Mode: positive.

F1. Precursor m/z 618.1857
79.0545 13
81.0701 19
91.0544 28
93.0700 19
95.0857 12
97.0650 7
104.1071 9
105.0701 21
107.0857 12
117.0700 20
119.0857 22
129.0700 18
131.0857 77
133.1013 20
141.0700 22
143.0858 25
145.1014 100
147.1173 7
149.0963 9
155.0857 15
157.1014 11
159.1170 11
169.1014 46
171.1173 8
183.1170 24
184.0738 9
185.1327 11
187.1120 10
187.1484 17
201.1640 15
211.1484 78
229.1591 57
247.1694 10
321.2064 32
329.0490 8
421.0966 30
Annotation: Small ions: 171.1173 C13H15+, 169.1014 C13H13+, 159.1170 C12H15+, 157.1014 C12H13+, 155.0857 C12H11+, 149.0963 C10H13O+, 147.1173 C11H15+, 143.0858 C11H11+, 141.0700 C11H9+, 131.0857 C10H11+, 129.0700 C10H9+, 119.0857 C9H11+, 117.0700 C9H9+, 107.0857 C8H11+, 105.0701 C8H9+, 104.1071 C5H14NO+, 97.0650 C6H9O+, 95.0857 C7H11+, 93.0700 C7H9+, 91.0544 C7H7+, 81.0701 C6H9+, 79.0545 C6H7+. Often a marker: 91.0544 (benzyl or tropylium); isomers are possible. Ranked ion formulas (unconfirmed): C20H37NNaO19+, score 0.10; C26H36NO14S+, score 0.08. Retention time: 9.4 min.

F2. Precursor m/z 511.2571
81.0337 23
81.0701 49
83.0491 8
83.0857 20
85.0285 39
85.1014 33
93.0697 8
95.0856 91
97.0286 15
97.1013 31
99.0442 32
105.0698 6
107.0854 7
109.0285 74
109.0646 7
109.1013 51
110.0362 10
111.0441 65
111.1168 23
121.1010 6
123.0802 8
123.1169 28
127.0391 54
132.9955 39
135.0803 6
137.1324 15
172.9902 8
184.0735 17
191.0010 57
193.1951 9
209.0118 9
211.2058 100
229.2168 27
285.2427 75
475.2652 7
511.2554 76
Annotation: Probably SQMG 14:0, C23H44O11S, as [M+H-H2O]+. Confidence 0.75. Retention time: 10.0 min.
Fragment ions: 511.2554 = C23H43O10S+ (precursor); 285.2427 = C17H33O3+; 229.2168 = C14H29O2+; 211.2058 = C14H27O+; 209.0118 = C6H9O6S+; 193.1951 = C14H25+; 191.0010 = C6H7O5S+; 184.0735 = C9H12O4+•; 172.9902 = C6H5O4S+; 137.1324 = C10H17+; 135.0803 = C9H11O+; 132.9955 = C4H5O3S+; 127.0391 = C6H7O3+; 123.1169 = C9H15+; 123.0802 = C8H11O+; 111.1168 = C8H15+; 111.0441 = C6H7O2+; 109.1013 = C8H13+; 109.0646 = C7H9O+; 109.0285 = C6H5O2+; 107.0854 = C8H11+; 105.0698 = C8H9+; 99.0442 = C5H7O2+; 97.1013 = C7H13+; 97.0286 = C5H5O2+; 95.0856 = C7H11+; 93.0697 = C7H9+; 85.1014 = C6H13+; 85.0285 = C4H5O2+; 83.0857 = C6H11+; 83.0491 = C5H7O+; 81.0701 = C6H9+; 81.0337 = C5H5O+

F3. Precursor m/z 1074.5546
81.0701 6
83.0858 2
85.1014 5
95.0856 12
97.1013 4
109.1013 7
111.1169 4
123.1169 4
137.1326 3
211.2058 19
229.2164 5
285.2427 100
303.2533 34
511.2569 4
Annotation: Probably SQMG 14:0, C23H44O11S, as [2M+NH4]+. This ion alone may not settle the call. Confidence 0.77. Retention time: 9.9 min.
Fragment ions: 303.2533 = C17H35O4+; 285.2427 = C17H33O3+; 229.2164 = C14H29O2+; 211.2058 = C14H27O+; 123.1169 = C9H15+; 109.1013 = C8H13+; 97.1013 = C7H13+; 95.0856 = C7H11+; 85.1014 = C6H13+; 81.0701 = C6H9+

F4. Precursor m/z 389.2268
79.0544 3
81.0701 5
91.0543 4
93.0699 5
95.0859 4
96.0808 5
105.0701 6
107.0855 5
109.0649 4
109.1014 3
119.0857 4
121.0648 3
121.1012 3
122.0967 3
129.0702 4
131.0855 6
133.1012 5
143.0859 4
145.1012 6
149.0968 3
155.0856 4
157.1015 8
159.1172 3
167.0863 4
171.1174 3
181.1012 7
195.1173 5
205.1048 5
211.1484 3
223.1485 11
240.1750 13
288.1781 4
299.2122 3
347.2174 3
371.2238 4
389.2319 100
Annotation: Neutral losses: C2H2O to 347.2174. Small ions: 171.1174 C13H15+, 159.1172 C12H15+, 157.1015 C12H13+, 155.0856 C12H11+, 143.0859 C11H11+, 131.0855 C10H11+, 129.0702 C10H9+, 122.0967 C8H12N+, 121.0648 C8H9O+, 119.0857 C9H11+, 109.1014 C8H13+, 109.0649 C7H9O+, 107.0855 C8H11+, 105.0701 C8H9+, 96.0808 C6H10N+, 95.0859 C7H11+, 93.0699 C7H9+, 91.0543 C7H7+, 81.0701 C6H9+, 79.0544 C6H7+. Often a marker: 91.0543 (benzyl or tropylium); isomers are possible. Retention time: 8.9 min.

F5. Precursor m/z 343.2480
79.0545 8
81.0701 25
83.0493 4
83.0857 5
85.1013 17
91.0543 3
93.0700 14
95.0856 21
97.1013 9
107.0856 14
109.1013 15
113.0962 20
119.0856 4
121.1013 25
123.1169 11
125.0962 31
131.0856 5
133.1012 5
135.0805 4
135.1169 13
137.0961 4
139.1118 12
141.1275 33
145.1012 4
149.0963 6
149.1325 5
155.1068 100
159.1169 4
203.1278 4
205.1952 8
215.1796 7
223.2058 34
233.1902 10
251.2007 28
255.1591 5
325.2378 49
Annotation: A weak lead: MG 16:2;O, C19H34O5, [M+H]+. Confidence 0.56. Retention time: 9.7 min.
Fragment ions: 325.2378 = C19H33O4+; 255.1591 = C14H23O4+; 251.2007 = C16H27O2+; 233.1902 = C16H25O+; 223.2058 = C15H27O+; 215.1796 = C16H23+; 205.1952 = C15H25+; 203.1278 = C10H19O4+; 155.1068 = C9H15O2+; 149.1325 = C11H17+; 149.0963 = C10H13O+; 141.1275 = C9H17O+; 139.1118 = C9H15O+; 135.1169 = C10H15+; 135.0805 = C9H11O+; 131.0856 = C10H11+; 125.0962 = C8H13O+; 123.1169 = C9H15+; 119.0856 = C9H11+; 113.0962 = C7H13O+; 109.1013 = C8H13+; 107.0856 = C8H11+; 97.1013 = C7H13+; 95.0856 = C7H11+; 93.0700 = C7H9+; 85.1013 = C6H13+; 83.0857 = C6H11+; 81.0701 = C6H9+; 79.0545 = C6H7+

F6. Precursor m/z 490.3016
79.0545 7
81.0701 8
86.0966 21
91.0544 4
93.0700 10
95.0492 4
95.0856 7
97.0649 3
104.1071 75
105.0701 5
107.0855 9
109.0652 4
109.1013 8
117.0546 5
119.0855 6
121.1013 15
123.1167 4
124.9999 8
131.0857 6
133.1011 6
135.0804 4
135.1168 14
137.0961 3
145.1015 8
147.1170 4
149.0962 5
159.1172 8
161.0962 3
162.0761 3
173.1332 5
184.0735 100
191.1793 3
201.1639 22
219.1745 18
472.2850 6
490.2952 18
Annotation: Small ions: 159.1172 C12H15+, 135.1168 C10H15+, 131.0857 C10H11+, 119.0855 C9H11+, 117.0546 C5H9O3+, 109.1013 C8H13+, 107.0855 C8H11+, 105.0701 C8H9+, 104.1071 C5H14NO+, 95.0856 C7H11+, 93.0700 C7H9+, 86.0966 C5H12N+, 81.0701 C6H9+, 79.0545 C6H7+. Often a marker: 104.1071 (choline); isomers are possible. Retention time: 9.1 min.

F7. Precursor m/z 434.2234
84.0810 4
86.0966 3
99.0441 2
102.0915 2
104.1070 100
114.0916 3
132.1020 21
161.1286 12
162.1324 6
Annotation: Small ions: 161.1286 C7H17N2O2+, 132.1020 C6H14NO2+, 104.1070 C5H14NO+. Often a marker: 104.1070 (choline); isomers are possible. Ranked ion formulas (unconfirmed): C16H36NO12+, score 0.43. Retention time: 8.8 min.

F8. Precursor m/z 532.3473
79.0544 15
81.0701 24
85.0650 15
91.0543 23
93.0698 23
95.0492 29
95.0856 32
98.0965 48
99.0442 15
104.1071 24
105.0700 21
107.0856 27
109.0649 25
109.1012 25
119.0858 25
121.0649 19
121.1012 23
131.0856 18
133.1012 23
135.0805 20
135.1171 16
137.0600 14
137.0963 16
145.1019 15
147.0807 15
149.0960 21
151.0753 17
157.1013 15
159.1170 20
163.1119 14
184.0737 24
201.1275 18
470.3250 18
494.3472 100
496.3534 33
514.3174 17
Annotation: Tentative composition C27H50NO9+. This ion alone may not settle the call. Confidence 0.58. Retention time: 9.5 min.
Fragment ions: 470.3250 = C26H46O7+•; 201.1275 = C14H17O+; 184.0737 = C9H12O4+•; 163.1119 = C11H15O+; 159.1170 = C12H15+; 157.1013 = C12H13+; 151.0753 = C9H11O2+; 149.0960 = C10H13O+; 147.0807 = C10H11O+; 137.0963 = C9H13O+; 137.0600 = C8H9O2+; 135.1171 = C10H15+; 135.0805 = C9H11O+; 131.0856 = C10H11+; 121.0649 = C8H9O+; 119.0858 = C9H11+; 109.1012 = C8H13+; 109.0649 = C7H9O+; 107.0856 = C8H11+; 105.0700 = C8H9+; 99.0442 = C5H7O2+; 95.0856 = C7H11+; 95.0492 = C6H7O+; 93.0698 = C7H9+; 91.0543 = C7H7+; 85.0650 = C5H9O+; 81.0701 = C6H9+; 79.0544 = C6H7+

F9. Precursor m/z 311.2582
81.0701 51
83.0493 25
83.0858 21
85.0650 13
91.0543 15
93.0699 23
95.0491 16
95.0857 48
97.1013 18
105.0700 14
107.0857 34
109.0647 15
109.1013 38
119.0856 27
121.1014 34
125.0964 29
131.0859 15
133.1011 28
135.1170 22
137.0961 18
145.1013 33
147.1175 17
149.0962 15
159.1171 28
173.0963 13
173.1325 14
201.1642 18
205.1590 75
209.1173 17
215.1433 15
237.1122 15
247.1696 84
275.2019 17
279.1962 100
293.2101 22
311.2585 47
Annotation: Tentative composition C19H35O3+. Confidence 0.89. Retention time: 10.1 min.
Fragment ions: 311.2585 = C19H35O3+ (precursor); 159.1171 = C12H15+; 149.0962 = C10H13O+; 147.1175 = C11H15+; 137.0961 = C9H13O+; 135.1170 = C10H15+; 131.0859 = C10H11+; 125.0964 = C8H13O+; 119.0856 = C9H11+; 109.1013 = C8H13+; 109.0647 = C7H9O+; 107.0857 = C8H11+; 105.0700 = C8H9+; 97.1013 = C7H13+; 95.0857 = C7H11+; 95.0491 = C6H7O+; 93.0699 = C7H9+; 91.0543 = C7H7+; 85.0650 = C5H9O+; 83.0858 = C6H11+; 83.0493 = C5H7O+; 81.0701 = C6H9+

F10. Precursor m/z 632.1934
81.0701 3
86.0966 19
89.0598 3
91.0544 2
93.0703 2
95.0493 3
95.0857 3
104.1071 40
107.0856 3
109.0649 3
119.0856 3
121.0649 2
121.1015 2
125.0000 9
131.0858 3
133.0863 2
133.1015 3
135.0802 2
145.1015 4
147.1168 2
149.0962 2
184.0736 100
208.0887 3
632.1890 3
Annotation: Small ions: 104.1071 C5H14NO+, 86.0966 C5H12N+. Often a marker: 104.1071 (choline); isomers are possible. Retention time: 9.5 min.

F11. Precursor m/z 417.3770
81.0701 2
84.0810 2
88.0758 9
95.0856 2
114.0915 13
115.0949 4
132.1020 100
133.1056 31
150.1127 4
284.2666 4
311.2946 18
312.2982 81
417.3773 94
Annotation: [M+H]+ of C24H49NO4; a weak lead is CCCCCCCCCCCCCCCCCC(=O)OCCN(CCO)CCO or something close to it. Likely class: Fatty Acyls. The selected precursor is its M+1 isotope peak. Confidence 0.56. Retention time: 10.4 min.

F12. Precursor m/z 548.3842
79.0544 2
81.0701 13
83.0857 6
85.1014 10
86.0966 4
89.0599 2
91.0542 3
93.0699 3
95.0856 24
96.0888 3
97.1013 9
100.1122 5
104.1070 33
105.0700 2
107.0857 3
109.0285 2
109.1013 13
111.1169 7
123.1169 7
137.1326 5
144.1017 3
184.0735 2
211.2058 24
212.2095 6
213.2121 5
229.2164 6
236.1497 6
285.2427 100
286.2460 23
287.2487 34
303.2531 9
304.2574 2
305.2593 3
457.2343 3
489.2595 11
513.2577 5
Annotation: Small ions: 123.1169 C9H15+, 111.1169 C8H15+, 109.1013 C8H13+, 104.1070 C5H14NO+, 97.1013 C7H13+, 95.0856 C7H11+, 85.1014 C6H13+, 83.0857 C6H11+, 81.0701 C6H9+. Often a marker: 104.1070 (choline); isomers are possible. Retention time: 9.9 min.

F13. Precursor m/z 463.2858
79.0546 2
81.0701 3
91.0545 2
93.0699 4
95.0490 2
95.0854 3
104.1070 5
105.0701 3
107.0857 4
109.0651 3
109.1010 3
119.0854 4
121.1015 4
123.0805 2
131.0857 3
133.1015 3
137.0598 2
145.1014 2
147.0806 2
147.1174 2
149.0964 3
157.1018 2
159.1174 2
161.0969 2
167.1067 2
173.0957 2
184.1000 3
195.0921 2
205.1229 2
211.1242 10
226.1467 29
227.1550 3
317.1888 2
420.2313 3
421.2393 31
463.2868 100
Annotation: Neutral losses: C3H6 to 421.2393. Small ions: 159.1174 C12H15+, 157.1018 C12H13+, 149.0964 C10H13O+, 147.1174 C11H15+, 137.0598 C8H9O2+, 131.0857 C10H11+, 123.0805 C8H11O+, 119.0854 C9H11+, 109.1010 C8H13+, 109.0651 C7H9O+, 107.0857 C8H11+, 105.0701 C8H9+, 104.1070 C5H14NO+, 95.0854 C7H11+, 95.0490 C6H7O+, 93.0699 C7H9+, 91.0545 C7H7+, 81.0701 C6H9+, 79.0546 C6H7+. Retention time: 9.4 min.

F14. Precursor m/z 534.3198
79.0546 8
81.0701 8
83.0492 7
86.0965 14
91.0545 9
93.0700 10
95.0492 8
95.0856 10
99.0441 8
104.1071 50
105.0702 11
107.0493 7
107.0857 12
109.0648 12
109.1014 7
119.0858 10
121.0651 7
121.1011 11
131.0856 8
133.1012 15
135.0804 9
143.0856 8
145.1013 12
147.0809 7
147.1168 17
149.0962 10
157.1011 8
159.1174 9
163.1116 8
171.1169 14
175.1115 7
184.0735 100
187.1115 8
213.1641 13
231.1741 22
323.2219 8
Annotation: Tentative composition C26H49NO8P+. The call may need more than this one scan. Confidence 0.75. Retention time: 8.9 min.
Fragment ions: 323.2219 = C19H31O4+; 231.1741 = C16H23O+; 213.1641 = C16H21+; 187.1115 = C13H15O+; 184.0735 = C5H15NO4P+; 175.1115 = C12H15O+; 171.1169 = C13H15+; 163.1116 = C11H15O+; 159.1174 = C12H15+; 157.1011 = C12H13+; 149.0962 = C10H13O+; 147.1168 = C11H15+; 147.0809 = C10H11O+; 143.0856 = C11H11+; 135.0804 = C9H11O+; 131.0856 = C10H11+; 121.0651 = C8H9O+; 119.0858 = C9H11+; 109.1014 = C8H13+; 109.0648 = C7H9O+; 107.0857 = C8H11+; 107.0493 = C7H7O+; 105.0702 = C8H9+; 104.1071 = C5H14NO+; 99.0441 = C5H7O2+; 95.0856 = C7H11+; 95.0492 = C6H7O+; 93.0700 = C7H9+; 91.0545 = C7H7+; 86.0965 = C5H12N+; 83.0492 = C5H7O+; 81.0701 = C6H9+; 79.0546 = C6H7+
Chance of each structure for C26H48NO8P [M+H]+: 4% CCCc1oc(CCCCCCCCC(=O)OCC(O)COP(=O)([O-])OCC[N+](C)(C)C)c(C)c1C (in silico); 3% CCCc1oc(CCCCCCCCC(=O)OC(CO)COP(=O)([O-])OCC[N+](C)(C)C)c(C)c1C (in silico); 93% none of these

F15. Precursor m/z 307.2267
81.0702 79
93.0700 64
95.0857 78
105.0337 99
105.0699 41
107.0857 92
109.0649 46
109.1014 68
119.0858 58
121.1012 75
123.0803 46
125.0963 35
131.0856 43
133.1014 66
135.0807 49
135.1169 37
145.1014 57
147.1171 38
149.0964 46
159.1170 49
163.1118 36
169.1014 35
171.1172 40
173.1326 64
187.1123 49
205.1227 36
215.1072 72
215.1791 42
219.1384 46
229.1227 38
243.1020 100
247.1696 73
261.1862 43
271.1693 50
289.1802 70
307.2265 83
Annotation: Composition C19H31O3+; not identified further. Confidence 1.00. Retention time: 9.5 min.
Fragment ions: 307.2265 = C19H31O3+ (precursor); 247.1696 = C16H23O2+; 219.1384 = C14H19O2+; 215.1791 = C16H23+; 205.1227 = C13H17O2+; 173.1326 = C13H17+; 163.1118 = C11H15O+; 159.1170 = C12H15+; 149.0964 = C10H13O+; 147.1171 = C11H15+; 135.1169 = C10H15+; 135.0807 = C9H11O+; 131.0856 = C10H11+; 125.0963 = C8H13O+; 123.0803 = C8H11O+; 119.0858 = C9H11+; 109.1014 = C8H13+; 109.0649 = C7H9O+; 107.0857 = C8H11+; 105.0699 = C8H9+; 105.0337 = C7H5O+; 95.0857 = C7H11+; 93.0700 = C7H9+; 81.0702 = C6H9+

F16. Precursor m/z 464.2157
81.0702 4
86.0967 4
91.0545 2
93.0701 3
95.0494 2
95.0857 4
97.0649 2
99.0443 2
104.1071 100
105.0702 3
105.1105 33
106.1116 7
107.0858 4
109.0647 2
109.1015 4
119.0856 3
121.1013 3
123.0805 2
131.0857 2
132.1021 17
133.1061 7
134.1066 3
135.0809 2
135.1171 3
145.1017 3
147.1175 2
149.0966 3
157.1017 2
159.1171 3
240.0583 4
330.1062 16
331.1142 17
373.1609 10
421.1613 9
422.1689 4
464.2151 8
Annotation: Small ions: 132.1021 C6H14NO2+, 104.1071 C5H14NO+. Often a marker: 104.1071 (choline); isomers are possible. Retention time: 9.5 min.

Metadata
Source given for the study: Ocean Environmental Samples
Acquired on: Q Exactive
Setting: ocean, CCE P2107 cruise
Method: Q Exactive
Title: 220420 CCEP2107JA EnvMetabOrbi
Tags: Ocean
Repository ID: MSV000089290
